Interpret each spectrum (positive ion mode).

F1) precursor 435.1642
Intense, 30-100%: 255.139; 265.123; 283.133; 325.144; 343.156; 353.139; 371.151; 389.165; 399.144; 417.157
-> Losses from the precursor: 2 H2O to 399.144. RT = 4.8 min

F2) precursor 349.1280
Intense, 30-100%: 331.156; 349.128 [C18H21O7+ (precursor)]
Moderate, 10-30%: 243.138 [C16H19O2+]; 257.116 [C16H17O3+ loss of C2H4O4]; 285.113 [C17H17O4+ loss of CH2O2 + H2O]; 285.149; 303.125; 303.161; 313.144; 331.091
-> Best ion formula, uncertain: C18H21O7+. RT = 4.8 min

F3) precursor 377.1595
Intense, 30-100%: 359.152; 377.159 [C20H25O7+ (precursor)]
Moderate, 10-30%: 225.128 [C16H17O+]; 271.133 [C17H19O3+]; 285.149 [C18H21O3+ loss of C2H4O4]; 313.144 [C19H21O4+ loss of CH2O2 + H2O]; 331.118 [C18H19O6+ loss of C2H6O]; 331.156; 341.139 [C20H21O5+ loss of 2 H2O]; 359.113
-> C20H25O7+; most likely C20H24O7 as [M+H]+. No structure assigned. RT = 4.9 min.
Candidates for C20H24O7 [M+H]+, with the chance of each: Ailanthone, C=C1C(O)C2(O)OCC34C(CC5C(C)=CC(=O)C(O)C5(C)C23)OC(=O)CC14 0.07; CC1C(=O)OC2CC34C5CC(C(C)(C)C)C36CC(=O)OC6OC4(C(=O)O5)C21 0.05; Shinjudilactone, CC1=CC(=O)C(O)C2(C)C1CC1OC(=O)CC3C(C)C4(O)C(=O)OCC13C42 0.05; other 0.83

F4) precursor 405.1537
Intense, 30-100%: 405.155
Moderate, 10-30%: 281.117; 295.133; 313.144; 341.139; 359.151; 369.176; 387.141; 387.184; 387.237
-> Likely calcium adduct ion: CaC15H29N2O8+. RT = 4.9 min

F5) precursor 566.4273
Intense, 30-100%: 114.091 [C6H12NO+]; 209.165 [C12H21N2O+]; 548.417 [C30H54N5O4+ loss of H2O]; 566.428 [C30H56N5O5+ (precursor)]
Moderate, 10-30%: 96.081 [C6H10N+]; 228.159 [C12H22NO3+]; 322.249 [C18H32N3O2+]; 435.332 [C24H43N4O3+]
Faint, 0-10%: 113.107 [C6H13N2+]; 226.192 [C12H24N3O+]
-> Tentatively O=C1CCCCCNC(=O)CCCCCNC(=O)CCCCCNC(=O)CCCCCNC(=O)CCCCCN1 (C30H55N5O5, [M+H]+). RT = 4.9 min.
Candidates for C30H55N5O5 [M+H]+, with the chance of each: O=C1CCCCCNC(=O)CCCCCNC(=O)CCCCCNC(=O)CCCCCNC(=O)CCCCCN1 0.58; other 0.42

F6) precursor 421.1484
Intense, 30-100%: 421.148 [C21H25O9+ (precursor)]
Moderate, 10-30%: 311.128 [C19H19O4+]; 339.126; 339.157; 357.132 [C20H21O6+ loss of CH2O2 + H2O]; 357.171; 375.142; 385.167; 403.131; 403.186
-> Ion formula C21H25O9+; adduct and structure open. RT = 5.0 min

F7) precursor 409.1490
Intense, 30-100%: 345.134 [C19H21O6+ loss of CH2O2 + H2O]; 391.134; 409.149 [C20H25O9+ (precursor)]
Moderate, 10-30%: 285.113 [C17H17O4+]; 299.128 [C18H19O4+]; 317.139 [C18H21O5+ loss of C2H4O4]; 327.123 [C19H19O5+ loss of CH6O4]; 327.160; 363.145 [C19H23O7+ loss of CH2O2]; 373.125
-> [M+H]+ of C20H24O9; a weak lead is Eurycomanone, C=C1C(O)C2(O)OCC34C(CC5C(C)=CC(=O)C(O)C5(C)C23)OC(=O)C(O)C14O or something close to it. RT = 5.0 min.
Candidates for C20H24O9 [M+H]+, with the chance of each: Eurycomanone, C=C1C(O)C2(O)OCC34C(CC5C(C)=CC(=O)C(O)C5(C)C23)OC(=O)C(O)C14O 0.19; CC1C(=O)OC2C(O)C34C5CC(C(C)(C)C)C36CC(=O)OC6OC4(C(=O)O5)C12O 0.09; CC1=CC(=O)C(O)C2(C)C1CC1OC(=O)C(O)C3(O)C(C)C4(O)C(=O)OCC13C42 0.07; other 0.65

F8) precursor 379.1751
Intense, 30-100%: 241.123 [C16H17O2+]; 287.128 [C17H19O4+ loss of C3H8O3]; 297.149 [C19H21O3+ loss of CH6O4]; 315.123 [C18H19O5+ loss of C2H8O2]; 315.160 [C19H23O4+ loss of CH2O2 + H2O]; 333.134 [C18H21O6+ loss of C2H6O]; 343.155 [C20H23O5+ loss of 2 H2O]; 361.128; 361.166; 379.176 [C20H27O7+ (precursor)]
-> C20H27O7+; most likely C20H26O7 as [M+H]+. No structure assigned. RT = 5.2 min

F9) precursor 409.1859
Intense, 30-100%: 239.107; 285.113; 299.128 [C18H19O4+]; 327.123 [C19H19O5+ loss of C2H10O3]; 327.159 [C20H23O4+ loss of CH6O4]; 345.134 [C19H21O6+ loss of C2H8O2]; 373.127; 373.167; 391.133; 409.189 [C21H29O8+ (precursor)]
-> C21H29O8+; most likely C21H28O8 as [M+H]+. No structure assigned. RT = 5.2 min

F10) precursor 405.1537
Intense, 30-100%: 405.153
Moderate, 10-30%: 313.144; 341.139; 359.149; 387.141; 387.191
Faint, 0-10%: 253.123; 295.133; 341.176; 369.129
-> Likely calcium adduct ion: CaC15H29N2O8+. RT = 5.3 min

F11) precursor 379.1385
Intense, 30-100%: 361.167; 379.137 [C19H23O8+ (precursor)]
Moderate, 10-30%: 241.123 [C16H17O2+]; 287.128 [C17H19O4+ loss of C2H4O4]; 297.149; 315.123 [C18H19O5+ loss of CH2O2 + H2O]; 315.160; 333.134 [C18H21O6+ loss of CH2O2]; 343.155; 361.128 [C19H21O7+ loss of H2O]
-> Best ion formula, uncertain: C19H23O8+. RT = 5.3 min

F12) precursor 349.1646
Intense, 30-100%: 243.138 [C16H19O2+]; 257.154 [C17H21O2+ loss of C2H4O4]; 281.150; 285.149 [C18H21O3+ loss of CH2O2 + H2O]; 303.123 [C17H19O5+ loss of C2H6O]; 303.160 [C18H23O4+ loss of CH2O2]; 313.144 [C19H21O4+ loss of 2 H2O]; 331.118; 331.156; 349.166 [C19H25O6+ (precursor)]
-> C19H25O6+; most likely C19H24O6 as [M+H]+. No structure assigned. RT = 5.4 min

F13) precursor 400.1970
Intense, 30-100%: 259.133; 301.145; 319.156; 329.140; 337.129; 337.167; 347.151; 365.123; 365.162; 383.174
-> Ion formula C19H30NO8+; adduct and structure open. This scan alone may not settle the call. RT = 5.4 min

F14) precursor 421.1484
Intense, 30-100%: 421.147 [C21H25O9+ (precursor)]
Moderate, 10-30%: 269.118 [C17H17O3+]; 269.153 [C18H21O2+]; 297.149 [C19H21O3+]; 339.160; 357.133 [C20H21O6+ loss of CH2O2 + H2O]; 357.170; 385.169; 403.138 [C21H23O8+ loss of H2O]; 403.183
-> Best ion formula, uncertain: C21H25O9+. This scan alone may not settle the call. RT = 5.5 min

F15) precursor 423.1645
Intense, 30-100%: 405.149; 423.165 [C21H27O9+ (precursor)]
Moderate, 10-30%: 299.129 [C18H19O4+]; 313.144 [C19H21O4+]; 341.141; 341.174; 345.134 [C19H21O6+ loss of C2H6O3]; 359.150 [C20H23O6+ loss of CH2O2 + H2O]; 387.137; 387.188
-> C21H27O9+; most likely C21H26O9 as [M+H]+. No structure assigned. Class: Prenol lipids. RT = 5.5 min

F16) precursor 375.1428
Intense, 30-100%: 375.143 [C20H23O7+ (precursor)]
Moderate, 10-30%: 311.164; 329.139 [C19H21O5+ loss of CH2O2]; 329.176; 357.134 [C20H21O6+ loss of H2O]; 357.172
Faint, 0-10%: 269.154 [C18H21O2+]; 283.133 [C18H19O3+ loss of C2H4O4]; 297.149 [C19H21O3+ loss of CH2O4]; 311.128 [C19H19O4+ loss of CH2O2 + H2O]
-> Best ion formula, uncertain: C20H23O7+. This ion alone may not settle the call. RT = 5.6 min

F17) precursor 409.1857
Intense, 30-100%: 285.149 [C18H21O3+]; 299.128 [C18H19O4+]; 327.159 [C20H23O4+ loss of CH6O4]; 345.133 [C19H21O6+ loss of C2H8O2]; 345.170 [C20H25O5+ loss of CH2O2 + H2O]; 363.144 [C19H23O7+ loss of C2H6O]; 373.166 [C21H25O6+ loss of 2 H2O]; 391.131; 391.183; 409.186 [C21H29O8+ (precursor)]
-> C21H29O8+; most likely C21H28O8 as [M+H]+. No structure assigned. RT = 5.6 min

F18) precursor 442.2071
Intense, 30-100%: 301.144 [C18H21O4+]; 329.138 [C19H21O5+]; 343.154 [C20H23O5+ loss of CH9NO4]; 347.150 [C19H23O6+ loss of C2H9NO3]; 361.166; 379.180; 389.161; 407.131; 407.175; 425.188
-> C21H32NO9+; most likely C21H28O9 as [M+NH4]+. No structure assigned. RT = 5.7 min

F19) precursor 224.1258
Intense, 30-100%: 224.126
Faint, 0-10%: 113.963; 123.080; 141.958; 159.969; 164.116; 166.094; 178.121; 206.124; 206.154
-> Ion formula C10H19NNaO3+; adduct and structure open. This ion alone may not settle the call. RT = 5.7 min

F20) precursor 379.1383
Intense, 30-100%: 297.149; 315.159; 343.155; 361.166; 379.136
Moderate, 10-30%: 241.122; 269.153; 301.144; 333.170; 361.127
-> Losses from the precursor: H2O to 361.127. RT = 5.7 min

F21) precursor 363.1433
Intense, 30-100%: 345.171; 363.142 [C19H23O7+ (precursor)]
Moderate, 10-30%: 171.117 [C13H15+]; 229.122 [C15H17O2+]; 271.133 [C17H19O3+ loss of C2H4O4]; 299.128 [C18H19O4+ loss of CH2O2 + H2O]; 299.165; 317.139 [C18H21O5+ loss of CH2O2]; 327.160; 345.133 [C19H21O6+ loss of H2O]
-> C19H23O7+; most likely C19H22O7 as [M+H]+. No structure assigned. RT = 5.8 min

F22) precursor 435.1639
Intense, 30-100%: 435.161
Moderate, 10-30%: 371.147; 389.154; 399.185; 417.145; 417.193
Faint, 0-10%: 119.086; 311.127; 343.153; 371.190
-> Reads as metal adduct ion. RT = 5.8 min

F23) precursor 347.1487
Intense, 30-100%: 347.149 [C19H23O6+ (precursor)]
Moderate, 10-30%: 213.128 [C15H17O+]; 241.122 [C16H17O2+]; 255.139 [C17H19O2+ loss of C2H4O4]; 283.133 [C18H19O3+ loss of CH2O2 + H2O]; 283.169; 301.144 [C18H21O4+ loss of CH2O2]; 301.181; 329.139 [C19H21O5+ loss of H2O]; 329.176
-> C19H23O6+; most likely C19H22O6 as [M+H]+. No structure assigned. RT = 5.8 min.
Candidates for C19H22O6 [M+H]+, with the chance of each: Gibberellic acid, C=C1CC23CC1(O)CCC2C12C=CC(O)C(C)(C(=O)O1)C2C3C(=O)O 0.09; Ponalactone A, CC(C)C1OC(=O)C=C2C1=CC1OC(=O)C3(C)C(O)C4OC4C2(C)C13 0.06; other 0.85

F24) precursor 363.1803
Intense, 30-100%: 271.133 [C17H19O3+ loss of C3H8O3]; 299.128 [C18H19O4+ loss of C2H8O2]; 299.165 [C19H23O3+ loss of CH2O2 + H2O]; 317.139 [C18H21O5+ loss of C2H6O]; 327.160 [C20H23O4+ loss of 2 H2O]; 345.133; 345.170 [C20H25O5+ loss of H2O]; 363.181 [C20H27O6+ (precursor)]
Moderate, 10-30%: 257.118 [C16H17O3+]; 317.175 [C19H25O4+ loss of CH2O2]
-> C20H27O6+; most likely C20H26O6 as [M+H]+. No structure assigned. RT = 5.8 min

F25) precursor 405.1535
Intense, 30-100%: 405.153 [C21H25O8+ (precursor)]
Moderate, 10-30%: 341.138 [C20H21O5+ loss of CH2O2 + H2O]; 341.175; 387.143 [C21H23O7+ loss of H2O]; 387.182
Faint, 0-10%: 267.139 [C18H19O2+]; 313.144 [C19H21O4+ loss of C2H4O4]; 359.147; 369.129; 369.173
-> Best ion formula, uncertain: C21H25O8+. This scan alone may not settle the call. RT = 5.9 min

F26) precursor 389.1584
Intense, 30-100%: 389.158 [C21H25O7+ (precursor)]
Moderate, 10-30%: 371.148
Faint, 0-10%: 283.133 [C18H19O3+]; 297.149 [C19H21O3+ loss of C2H4O4]; 325.144 [C20H21O4+ loss of CH2O2 + H2O]; 325.180; 343.154 [C20H23O5+ loss of CH2O2]; 343.193; 354.168; 371.184
-> Best ion formula, uncertain: C21H25O7+. This ion alone may not settle the call. RT = 5.9 min

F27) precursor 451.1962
Intense, 30-100%: 157.101 [C12H13+]; 177.091 [C11H13O2+]; 199.112 [C14H15O+]; 281.154 [C19H21O2+]; 327.160 [C20H23O4+]; 369.170 [C22H25O5+ loss of CH6O4]; 387.184; 415.175 [C23H27O7+ loss of 2 H2O]; 433.147; 433.198
-> Best ion formula, uncertain: C23H31O9+. RT = 5.9 min

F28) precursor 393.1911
Intense, 30-100%: 283.133 [C18H19O3+]; 301.144 [C18H21O4+ loss of C3H8O3]; 311.165 [C20H23O3+ loss of CH6O4]; 329.139 [C19H21O5+ loss of C2H8O2]; 329.175 [C20H25O4+ loss of CH2O2 + H2O]; 347.149 [C19H23O6+ loss of C2H6O]; 357.171 [C21H25O5+ loss of 2 H2O]; 375.144; 375.182; 393.192 [C21H29O7+ (precursor)]
-> C21H29O7+; most likely C21H28O7 as [M+H]+. No structure assigned. RT = 6.0 min

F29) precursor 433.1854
Intense, 30-100%: 433.188 [C23H29O8+ (precursor)]
Moderate, 10-30%: 119.085 [C9H11+]; 157.101 [C12H13+]; 281.154 [C19H21O2+]; 323.164 [C21H23O3+]; 351.160 [C22H23O4+ loss of CH6O4]; 369.170 [C22H25O5+ loss of CH2O2 + H2O]; 397.164 [C23H25O6+ loss of 2 H2O]; 415.135; 415.179
-> C23H29O8+; most likely C23H28O8 as [M+H]+. No structure assigned. RT = 6.0 min

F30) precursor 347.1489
Intense, 30-100%: 347.148 [C19H23O6+ (precursor)]
Moderate, 10-30%: 241.123 [C16H17O2+]; 255.138 [C17H19O2+ loss of C2H4O4]; 283.134 [C18H19O3+ loss of CH2O2 + H2O]; 283.170; 301.144 [C18H21O4+ loss of CH2O2]; 301.181; 311.165; 329.139 [C19H21O5+ loss of H2O]; 329.176
-> C19H23O6+; most likely C19H22O6 as [M+H]+. No structure assigned. RT = 6.3 min.
Candidates for C19H22O6 [M+H]+, with the chance of each: Gibberellic acid, C=C1CC23CC1(O)CCC2C12C=CC(O)C(C)(C(=O)O1)C2C3C(=O)O 0.17; Ponalactone A, CC(C)C1OC(=O)C=C2C1=CC1OC(=O)C3(C)C(O)C4OC4C2(C)C13 0.06; other 0.77

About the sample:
Source given for the study: environmental samples
MS platform: Q Exactive
Sample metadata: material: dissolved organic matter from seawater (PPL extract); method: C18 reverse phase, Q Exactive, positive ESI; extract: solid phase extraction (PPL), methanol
Project: Lab ETNP 2017 and 2018
Accession: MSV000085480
